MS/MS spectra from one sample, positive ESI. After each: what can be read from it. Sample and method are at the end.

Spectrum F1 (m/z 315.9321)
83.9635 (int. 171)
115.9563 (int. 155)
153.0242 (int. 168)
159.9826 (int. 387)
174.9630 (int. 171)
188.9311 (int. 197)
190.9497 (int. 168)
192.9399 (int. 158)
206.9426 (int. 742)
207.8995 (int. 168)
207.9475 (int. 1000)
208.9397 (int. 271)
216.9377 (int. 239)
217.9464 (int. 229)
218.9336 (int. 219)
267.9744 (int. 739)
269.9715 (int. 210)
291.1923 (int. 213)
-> Reads as inorganic or metal-containing ion. Estimated probability 0.65. Observed at 4.5 min.

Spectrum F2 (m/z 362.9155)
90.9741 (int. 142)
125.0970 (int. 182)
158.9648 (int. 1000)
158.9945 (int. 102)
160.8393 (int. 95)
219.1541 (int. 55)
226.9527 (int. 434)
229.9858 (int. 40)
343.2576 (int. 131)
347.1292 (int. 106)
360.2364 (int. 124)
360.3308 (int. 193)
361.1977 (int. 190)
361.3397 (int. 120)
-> Reads as inorganic or metal-containing ion. A better scan would help confirm this. Estimated probability 0.74. Observed at 8.9 min.

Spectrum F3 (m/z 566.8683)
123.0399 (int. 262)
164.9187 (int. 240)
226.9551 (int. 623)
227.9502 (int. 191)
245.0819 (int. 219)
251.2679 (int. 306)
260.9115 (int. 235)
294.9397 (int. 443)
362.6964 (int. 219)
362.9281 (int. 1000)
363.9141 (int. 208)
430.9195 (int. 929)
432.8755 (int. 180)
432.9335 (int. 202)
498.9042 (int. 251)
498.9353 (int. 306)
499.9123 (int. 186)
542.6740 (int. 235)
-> Reads as inorganic or metal-containing ion. Estimated probability 0.65. Observed at 9.0 min.

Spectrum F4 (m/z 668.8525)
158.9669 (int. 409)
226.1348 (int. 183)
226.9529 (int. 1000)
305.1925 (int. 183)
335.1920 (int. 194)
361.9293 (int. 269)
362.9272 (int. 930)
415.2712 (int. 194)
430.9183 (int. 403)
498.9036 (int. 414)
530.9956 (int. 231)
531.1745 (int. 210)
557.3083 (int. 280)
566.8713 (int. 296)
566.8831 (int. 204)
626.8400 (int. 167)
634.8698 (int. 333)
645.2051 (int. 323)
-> Reads as inorganic or metal-containing ion. Estimated probability 0.65. Observed at 10.0 min.

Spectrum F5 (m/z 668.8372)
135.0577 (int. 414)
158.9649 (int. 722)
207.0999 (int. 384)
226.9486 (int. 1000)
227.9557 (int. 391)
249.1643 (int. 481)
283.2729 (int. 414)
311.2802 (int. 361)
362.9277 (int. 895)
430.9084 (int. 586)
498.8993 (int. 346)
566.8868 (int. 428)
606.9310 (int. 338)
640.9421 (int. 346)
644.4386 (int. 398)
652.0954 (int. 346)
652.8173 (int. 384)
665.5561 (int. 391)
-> Reads as inorganic or metal-containing ion. Estimated probability 0.65. Observed at 9.2 min.

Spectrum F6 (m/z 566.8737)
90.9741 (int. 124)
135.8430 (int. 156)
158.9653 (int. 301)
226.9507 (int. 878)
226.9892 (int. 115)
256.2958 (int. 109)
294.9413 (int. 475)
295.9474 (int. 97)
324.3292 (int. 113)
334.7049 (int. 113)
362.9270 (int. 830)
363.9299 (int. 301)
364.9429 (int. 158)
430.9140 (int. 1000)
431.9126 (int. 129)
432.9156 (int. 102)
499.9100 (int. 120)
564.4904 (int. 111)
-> Reads as inorganic or metal-containing ion. Estimated probability 0.80. Observed at 9.9 min.

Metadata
Organism or sample type: Homo sapiens
MS platform: maXis
Preparation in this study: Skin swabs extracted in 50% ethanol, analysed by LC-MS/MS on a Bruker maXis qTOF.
Time: day 1
Material: facial skin swab
Project: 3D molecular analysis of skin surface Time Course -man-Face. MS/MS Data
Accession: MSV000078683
